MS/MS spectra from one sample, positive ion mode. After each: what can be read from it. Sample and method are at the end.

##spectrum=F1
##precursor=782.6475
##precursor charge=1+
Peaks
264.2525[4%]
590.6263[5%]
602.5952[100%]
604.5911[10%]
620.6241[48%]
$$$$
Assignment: Tentative composition C46H88NO8+. RT 3612 s.

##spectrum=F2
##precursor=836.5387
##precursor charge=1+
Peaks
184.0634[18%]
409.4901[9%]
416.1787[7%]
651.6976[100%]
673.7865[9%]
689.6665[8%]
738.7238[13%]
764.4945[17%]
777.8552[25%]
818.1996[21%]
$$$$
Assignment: Ion formula C46H79NO10P+; adduct and structure open. This scan alone may not settle the call. Much of the strong signal is not assigned to this ion. RT 3616 s.

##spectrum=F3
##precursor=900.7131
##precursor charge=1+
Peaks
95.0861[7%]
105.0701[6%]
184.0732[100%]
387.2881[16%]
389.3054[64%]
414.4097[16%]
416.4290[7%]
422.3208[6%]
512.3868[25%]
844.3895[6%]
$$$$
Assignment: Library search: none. Formula: undetermined. Small ions: 105.0701 C8H9+, 95.0861 C7H11+. RT 3625 s.

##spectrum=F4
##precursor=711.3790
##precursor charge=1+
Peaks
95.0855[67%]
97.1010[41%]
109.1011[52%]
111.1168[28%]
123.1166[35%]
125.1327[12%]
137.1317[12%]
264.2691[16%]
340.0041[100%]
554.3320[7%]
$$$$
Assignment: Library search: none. Formula: undetermined. Small ions: 137.1317 C10H17+, 125.1327 C9H17+, 123.1166 C9H15+, 111.1168 C8H15+, 109.1011 C8H13+, 97.1010 C7H13+, 95.0855 C7H11+. RT 3628 s.

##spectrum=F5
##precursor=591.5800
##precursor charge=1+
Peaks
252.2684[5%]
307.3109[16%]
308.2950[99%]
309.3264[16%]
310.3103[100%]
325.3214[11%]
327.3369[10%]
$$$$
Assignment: Tentatively N-[2-[[(Z)-octadec-9-enoyl]amino]ethyl]octadecanamide, CCCCCCCCC=CCCCCCCCC(=O)NCCNC(=O)CCCCCCCCCCCCCCCCC or a related isomer (C38H74N2O2, [M+H]+). Likely class: Fatty Acyls. RT 3628 s.
Peaks: 252.2684 C17H34N+; 307.3109 C20H39N2+; 308.2950 C20H38NO+; 309.3264 C20H41N2+; 310.3103 C20H40NO+; 325.3214 C20H41N2O+; 327.3369 C20H43N2O+
Chance of each structure for C38H74N2O2 [M+H]+: N-[2-[[(Z)-octadec-9-enoyl]amino]ethyl]octadecanamide, CCCCCCCCC=CCCCCCCCC(=O)NCCNC(=O)CCCCCCCCCCCCCCCCC 0.64; something else 0.36

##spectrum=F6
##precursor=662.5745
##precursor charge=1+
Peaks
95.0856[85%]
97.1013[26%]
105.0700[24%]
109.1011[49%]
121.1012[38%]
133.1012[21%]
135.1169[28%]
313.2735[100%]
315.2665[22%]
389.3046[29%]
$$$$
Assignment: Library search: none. Formula: undetermined. Small ions: 135.1169 C10H15+, 133.1012 C10H13+, 121.1012 C9H13+, 109.1011 C8H13+, 105.0700 C8H9+, 97.1013 C7H13+, 95.0856 C7H11+. RT 3633 s.

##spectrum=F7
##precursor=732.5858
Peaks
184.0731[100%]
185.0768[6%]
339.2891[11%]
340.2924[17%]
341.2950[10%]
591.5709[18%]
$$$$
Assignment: Tentative composition C41H83NO7P+. Likely class: Glycerophospholipids. RT 3637 s.
Peaks: 184.0731 C5H15NO4P+; 339.2891 C21H39O3+; 591.5709 C39H75O3+

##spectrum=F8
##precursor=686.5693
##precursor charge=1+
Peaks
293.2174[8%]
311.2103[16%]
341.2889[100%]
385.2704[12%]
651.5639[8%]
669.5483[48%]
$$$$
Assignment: Tentative composition C43H76NO5+. This scan alone may not settle the call. Much of the strong signal is not assigned to this ion. RT 3638 s.

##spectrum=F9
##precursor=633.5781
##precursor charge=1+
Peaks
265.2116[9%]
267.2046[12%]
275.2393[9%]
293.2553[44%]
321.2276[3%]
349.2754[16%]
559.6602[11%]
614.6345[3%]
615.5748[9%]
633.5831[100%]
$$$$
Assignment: Tentative composition C41H77O4+. This scan alone may not settle the call. RT 3641 s.

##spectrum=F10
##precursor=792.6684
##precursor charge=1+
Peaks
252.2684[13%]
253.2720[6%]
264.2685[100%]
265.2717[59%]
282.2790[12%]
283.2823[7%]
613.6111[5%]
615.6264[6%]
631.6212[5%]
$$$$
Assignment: Tentatively the lipid HexCer 42:2;O2 (C48H91NO8, [M+H-H2O]+). RT 3643 s.
Peaks: 252.2684 C17H34N+; 264.2685 C18H34N+; 282.2790 C18H36NO+; 613.6111 C39H81O4+

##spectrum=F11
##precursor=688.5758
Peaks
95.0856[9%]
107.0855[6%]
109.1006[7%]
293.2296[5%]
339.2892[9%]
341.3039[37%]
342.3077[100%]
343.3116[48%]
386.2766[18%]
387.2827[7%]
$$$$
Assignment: Tentative composition C43H76NO5+. The selected precursor is its M+2 isotope peak. RT 3645 s.

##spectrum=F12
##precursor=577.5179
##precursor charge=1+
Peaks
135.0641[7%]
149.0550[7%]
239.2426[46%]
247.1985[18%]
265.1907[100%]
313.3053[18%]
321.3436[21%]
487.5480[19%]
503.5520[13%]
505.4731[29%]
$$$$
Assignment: Ion formula C37H69O4+; adduct and structure open. This scan alone may not settle the call. Much of the strong signal is not assigned to this ion. RT 3648 s.

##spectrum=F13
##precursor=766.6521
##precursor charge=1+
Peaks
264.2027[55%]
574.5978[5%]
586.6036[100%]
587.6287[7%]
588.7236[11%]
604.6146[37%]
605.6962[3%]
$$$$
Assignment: Ion C46H88NO7+, likely [M+H-H2O]+ of C46H89NO8; structure open. This scan alone may not settle the call. RT 3651 s.

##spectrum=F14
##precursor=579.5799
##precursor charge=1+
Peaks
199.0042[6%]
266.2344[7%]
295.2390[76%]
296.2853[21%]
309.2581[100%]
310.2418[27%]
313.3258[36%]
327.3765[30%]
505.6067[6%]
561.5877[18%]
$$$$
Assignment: Ion formula C37H75N2O2+; adduct and structure open. This scan alone may not settle the call. RT 3652 s.

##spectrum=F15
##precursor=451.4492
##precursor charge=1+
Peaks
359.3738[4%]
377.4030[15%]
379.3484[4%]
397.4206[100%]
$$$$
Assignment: Tentative composition C30H59O2+. This ion alone may not settle the call. RT 3653 s.

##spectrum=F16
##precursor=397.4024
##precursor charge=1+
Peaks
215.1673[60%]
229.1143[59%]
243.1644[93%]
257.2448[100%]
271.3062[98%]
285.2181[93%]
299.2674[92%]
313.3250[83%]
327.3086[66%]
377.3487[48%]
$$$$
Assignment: Tentative composition C26H53O2+. Much of the strong signal is not assigned to this ion. RT 3654 s.

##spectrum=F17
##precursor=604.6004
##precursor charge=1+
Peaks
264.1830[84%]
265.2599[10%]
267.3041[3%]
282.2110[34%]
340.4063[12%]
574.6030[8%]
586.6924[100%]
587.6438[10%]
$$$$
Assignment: Ion formula C40H78NO2+; adduct and structure open. This scan alone may not settle the call. Much of the strong signal is not assigned to this ion. RT 3655 s.

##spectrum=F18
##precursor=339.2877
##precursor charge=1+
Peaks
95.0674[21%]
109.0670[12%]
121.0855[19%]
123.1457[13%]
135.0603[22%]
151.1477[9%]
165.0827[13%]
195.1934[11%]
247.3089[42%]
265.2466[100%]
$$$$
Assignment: Ion formula C21H39O3+; adduct and structure open. This scan alone may not settle the call. Much of the strong signal is not assigned to this ion. RT 3659 s.

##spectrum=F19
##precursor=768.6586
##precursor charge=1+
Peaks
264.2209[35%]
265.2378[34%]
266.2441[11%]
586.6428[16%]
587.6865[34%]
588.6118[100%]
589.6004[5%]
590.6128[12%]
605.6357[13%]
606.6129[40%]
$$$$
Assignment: Tentative composition C46H88NO7+. The selected precursor is its M+2 isotope peak. RT 3660 s.

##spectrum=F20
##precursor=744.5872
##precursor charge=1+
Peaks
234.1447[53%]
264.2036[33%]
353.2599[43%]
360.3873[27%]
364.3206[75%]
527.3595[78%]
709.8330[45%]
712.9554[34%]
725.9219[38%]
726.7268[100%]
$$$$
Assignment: Ion formula C42H83NO7P+; adduct and structure open. This scan alone may not settle the call. RT 3662 s.

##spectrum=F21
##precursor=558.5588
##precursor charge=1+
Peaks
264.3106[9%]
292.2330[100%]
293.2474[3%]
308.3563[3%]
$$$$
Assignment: Ion formula C38H72NO+; adduct and structure open. This scan alone may not settle the call. Much of the strong signal is not assigned to this ion. RT 3674 s.

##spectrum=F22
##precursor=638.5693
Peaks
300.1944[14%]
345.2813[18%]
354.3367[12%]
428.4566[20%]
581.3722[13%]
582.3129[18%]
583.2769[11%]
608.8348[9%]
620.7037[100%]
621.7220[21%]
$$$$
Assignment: Tentative composition C39H76NO5+. This scan alone may not settle the call. Much of the strong signal is not assigned to this ion. RT 3676 s.

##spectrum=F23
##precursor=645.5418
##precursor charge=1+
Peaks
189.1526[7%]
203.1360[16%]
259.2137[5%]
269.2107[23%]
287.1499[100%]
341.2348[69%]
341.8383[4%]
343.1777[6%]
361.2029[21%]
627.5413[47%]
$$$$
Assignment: Ion formula C41H73O5+; adduct and structure open. This scan alone may not settle the call. Much of the strong signal is not assigned to this ion. RT 3677 s.

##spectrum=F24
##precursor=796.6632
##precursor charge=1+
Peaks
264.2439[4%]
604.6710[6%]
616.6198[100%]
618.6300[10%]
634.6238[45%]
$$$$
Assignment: Ion formula C47H90NO8+; adduct and structure open. This scan alone may not settle the call. RT 3680 s.

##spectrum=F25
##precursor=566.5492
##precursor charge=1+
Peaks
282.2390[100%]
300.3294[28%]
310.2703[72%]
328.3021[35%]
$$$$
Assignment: Tentative composition C36H72NO3+. Much of the strong signal is not assigned to this ion. RT 3681 s.

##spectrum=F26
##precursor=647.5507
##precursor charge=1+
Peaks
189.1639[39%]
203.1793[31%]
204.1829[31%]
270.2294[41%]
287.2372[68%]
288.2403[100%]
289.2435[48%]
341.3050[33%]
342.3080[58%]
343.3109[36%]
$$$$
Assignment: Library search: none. Formula: undetermined. RT 3683 s.

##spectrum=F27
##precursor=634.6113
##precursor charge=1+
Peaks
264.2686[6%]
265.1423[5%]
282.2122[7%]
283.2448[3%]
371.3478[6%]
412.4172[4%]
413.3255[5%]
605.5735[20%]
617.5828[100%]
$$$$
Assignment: Ion formula C41H80NO3+; adduct and structure open. This scan alone may not settle the call. RT 3686 s.

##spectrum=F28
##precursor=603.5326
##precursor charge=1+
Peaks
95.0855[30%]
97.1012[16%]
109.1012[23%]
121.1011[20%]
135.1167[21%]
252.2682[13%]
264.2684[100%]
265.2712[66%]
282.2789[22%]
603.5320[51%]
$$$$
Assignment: Ion formula C39H71O4+; adduct and structure open. This scan alone may not settle the call. Much of the strong signal is not assigned to this ion. RT 3686 s.

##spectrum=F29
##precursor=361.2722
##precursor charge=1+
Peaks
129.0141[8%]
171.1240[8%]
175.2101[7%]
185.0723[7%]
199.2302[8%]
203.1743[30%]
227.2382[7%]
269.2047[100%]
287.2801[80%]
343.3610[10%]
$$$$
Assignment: Tentative composition C23H37O3+. Much of the strong signal is not assigned to this ion. RT 3690 s.

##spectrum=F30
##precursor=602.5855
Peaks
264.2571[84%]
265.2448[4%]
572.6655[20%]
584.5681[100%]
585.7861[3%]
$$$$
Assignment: Ion formula C40H76NO2+; adduct and structure open. This scan alone may not settle the call. RT 3691 s.

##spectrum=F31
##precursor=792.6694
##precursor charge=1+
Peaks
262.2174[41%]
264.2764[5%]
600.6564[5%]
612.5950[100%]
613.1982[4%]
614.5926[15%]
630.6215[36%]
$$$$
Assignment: Tentatively the lipid HexCer 42:2;O2 (C48H91NO8, [M+H-H2O]+). RT 3694 s.
Peaks: 262.2174 C17H28NO+; 612.5950 C38H78NO4+

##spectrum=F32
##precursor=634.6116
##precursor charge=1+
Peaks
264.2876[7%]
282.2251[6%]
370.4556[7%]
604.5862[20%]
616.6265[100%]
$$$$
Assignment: Ion formula C41H80NO3+; adduct and structure open. This scan alone may not settle the call. Much of the strong signal is not assigned to this ion. RT 3701 s.

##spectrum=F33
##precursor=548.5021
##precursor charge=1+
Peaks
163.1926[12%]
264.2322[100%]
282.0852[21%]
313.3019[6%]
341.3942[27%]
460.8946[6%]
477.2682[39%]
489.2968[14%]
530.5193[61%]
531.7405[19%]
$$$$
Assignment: Tentative composition C35H66NO3+. RT 3705 s.

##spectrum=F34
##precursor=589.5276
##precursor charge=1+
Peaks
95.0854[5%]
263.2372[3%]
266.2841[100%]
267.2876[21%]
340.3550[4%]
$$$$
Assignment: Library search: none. Ranked ion formulas (unconfirmed): C37H69N2O3+ (score 0.61, explains 51%). The first would be C37H68N2O3 as [M+H]+. Assuming C37H69N2O3+: fragment formulas: 266.2841 C18H36N+, 95.0854 C7H11+. RT 3710 s.

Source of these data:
Sample origin: Mus musculus
Instrument: LTQ Orbitrap Velos
Sample metadata: method: LC-MS/MS lipidomics, positive mode, C18 150 mm; material: brain cortex; treatment: West Nile virus E218A mutant; strain: C57BL/6J; time: 2 days; extract: MPLEx chloroform/methanol, lipid phase
Dataset: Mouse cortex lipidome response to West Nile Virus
